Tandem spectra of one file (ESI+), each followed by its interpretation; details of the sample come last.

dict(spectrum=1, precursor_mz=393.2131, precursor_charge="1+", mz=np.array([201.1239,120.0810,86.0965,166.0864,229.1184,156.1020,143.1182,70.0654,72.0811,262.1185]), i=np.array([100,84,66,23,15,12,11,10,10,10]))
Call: Tentatively Asn-Ile-Phe, CCC(C)C(NC(=O)C(N)CC(N)=O)C(=O)NC(Cc1ccccc1)C(=O)O or a related isomer (C19H28N4O5, [M+H]+). Likely class: Polypeptides. (p = 0.51). RT = 2.8 min.
Peak formulas, by exact mass: 262.1185: C13H16N3O3+; 229.1184: C10H17N2O4+; 201.1239: C9H17N2O3+; 166.0864: C9H12NO2+; 156.1020: C8H14NO2+; 143.1182: C7H15N2O+; 120.0810: C8H10N+; 86.0965: C5H12N+; 72.0811: C4H10N+; 70.0654: C4H8N+

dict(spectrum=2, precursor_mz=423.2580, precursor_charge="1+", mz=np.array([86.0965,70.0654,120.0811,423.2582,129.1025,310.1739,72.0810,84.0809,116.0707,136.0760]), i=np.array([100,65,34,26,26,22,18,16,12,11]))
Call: Tentative composition C19H36N4NaO5+. (p = 0.56). RT = 2.8 min.
Peak formulas, by exact mass: 423.2582: C19H36N4NaO5+ (precursor); 310.1739: C13H25N3NaO4+; 136.0760: C8H10NO+; 120.0811: C8H10N+; 116.0707: C5H10NO2+; 86.0965: C5H12N+; 84.0809: C5H10N+; 72.0810: C4H10N+; 70.0654: C4H8N+

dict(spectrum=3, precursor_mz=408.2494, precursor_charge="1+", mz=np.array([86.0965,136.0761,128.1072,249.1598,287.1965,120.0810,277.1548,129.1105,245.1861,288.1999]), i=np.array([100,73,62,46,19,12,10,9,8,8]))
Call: Tentatively Tyr-Leu-Ile, CCC(C)C(NC(=O)C(CC(C)C)NC(=O)C(N)Cc1ccc(O)cc1)C(=O)O or a related isomer (C21H33N3O5, [M+H]+). (p = 0.51). RT = 2.8 min.
Peak formulas, by exact mass: 287.1965: C14H27N2O4+; 277.1548: C15H21N2O3+; 249.1598: C14H21N2O2+; 245.1861: C12H25N2O3+; 136.0761: C8H10NO+; 128.1072: C7H14NO+; 120.0810: C8H10N+; 86.0965: C5H12N+

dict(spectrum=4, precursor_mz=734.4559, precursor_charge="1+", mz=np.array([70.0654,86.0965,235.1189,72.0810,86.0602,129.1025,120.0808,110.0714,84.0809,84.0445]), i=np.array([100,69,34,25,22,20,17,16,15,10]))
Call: By mass alone: 120.0808 C8H10N+, 110.0714 C5H8N3+, 86.0965 C5H12N+, 86.0602 C4H8NO+, 84.0809 C5H10N+, 84.0445 C4H6NO+, 72.0810 C4H10N+, 70.0654 C4H8N+. Often a marker: 120.0808 (phenylalanine immonium), 110.0714 (histidine immonium), 86.0965 (leucine or isoleucine immonium); isomers are possible. RT = 2.8 min

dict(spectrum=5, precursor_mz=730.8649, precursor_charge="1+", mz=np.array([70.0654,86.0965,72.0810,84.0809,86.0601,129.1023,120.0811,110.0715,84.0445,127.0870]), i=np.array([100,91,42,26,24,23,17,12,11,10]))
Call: By mass alone: 127.0870 C6H11N2O+, 120.0811 C8H10N+, 110.0715 C5H8N3+, 86.0965 C5H12N+, 86.0601 C4H8NO+, 84.0809 C5H10N+, 84.0445 C4H6NO+, 72.0810 C4H10N+, 70.0654 C4H8N+. Often a marker: 120.0811 (phenylalanine immonium), 86.0965 (leucine or isoleucine immonium), 84.0809 (lysine or pipecolate immonium); isomers are possible. RT = 2.8 min

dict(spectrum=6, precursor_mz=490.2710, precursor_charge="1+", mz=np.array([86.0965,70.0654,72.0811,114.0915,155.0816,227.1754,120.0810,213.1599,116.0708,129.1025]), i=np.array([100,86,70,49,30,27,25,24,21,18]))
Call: By mass alone: 155.0816 C7H11N2O2+, 120.0810 C8H10N+, 116.0708 C5H10NO2+, 114.0915 C6H12NO+, 86.0965 C5H12N+, 72.0811 C4H10N+, 70.0654 C4H8N+. Often a marker: 120.0810 (phenylalanine immonium), 86.0965 (leucine or isoleucine immonium), 70.0654 (proline immonium); isomers are possible. RT = 2.8 min

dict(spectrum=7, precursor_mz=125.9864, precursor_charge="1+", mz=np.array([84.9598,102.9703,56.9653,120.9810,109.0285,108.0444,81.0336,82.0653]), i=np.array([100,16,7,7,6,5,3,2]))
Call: Reads as calcium adduct ion (CaC3H4NO2+). (p = 0.65). RT = 2.8 min

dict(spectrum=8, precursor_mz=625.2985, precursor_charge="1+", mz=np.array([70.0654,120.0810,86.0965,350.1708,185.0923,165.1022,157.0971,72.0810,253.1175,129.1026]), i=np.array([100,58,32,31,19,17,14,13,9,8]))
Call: Tentatively NC(=O)CCC(NC(=O)C(N)Cc1ccccc1)C(=O)N1CCCC1C(=O)NC(CO)C(=O)NC(Cc1ccccc1)C(=O)O or a related isomer (C31H40N6O8, [M+H]+). Likely class: Carboxylic acids and derivatives. (p = 0.59). RT = 2.8 min.
Ranked candidates for C31H40N6O8 [M+H]+: NC(=O)CCC(NC(=O)C(N)Cc1ccccc1)C(=O)N1CCCC1C(=O)NC(CO)C(=O)NC(Cc1ccccc1)C(=O)O, p=59%; none of these, p=41%
Peak formulas, by exact mass: 350.1708: C17H24N3O5+; 185.0923: C8H13N2O3+; 165.1022: C9H13N2O+; 157.0971: C7H13N2O2+; 120.0810: C8H10N+; 86.0965: C5H12N+; 72.0810: C4H10N+; 70.0654: C4H8N+

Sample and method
Source: Ruminococcus gnavus
Instrument: Q Exactive
Preparation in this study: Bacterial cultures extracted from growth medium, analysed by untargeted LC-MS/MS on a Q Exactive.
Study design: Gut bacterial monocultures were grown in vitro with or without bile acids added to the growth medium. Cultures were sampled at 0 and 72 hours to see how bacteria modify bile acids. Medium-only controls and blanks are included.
Treatment: no bile acids (control)
Time: 0 h
Strain: G025152275 | Mediterraneibacter gnavus ATCC 29149
Material: bacterial culture
Data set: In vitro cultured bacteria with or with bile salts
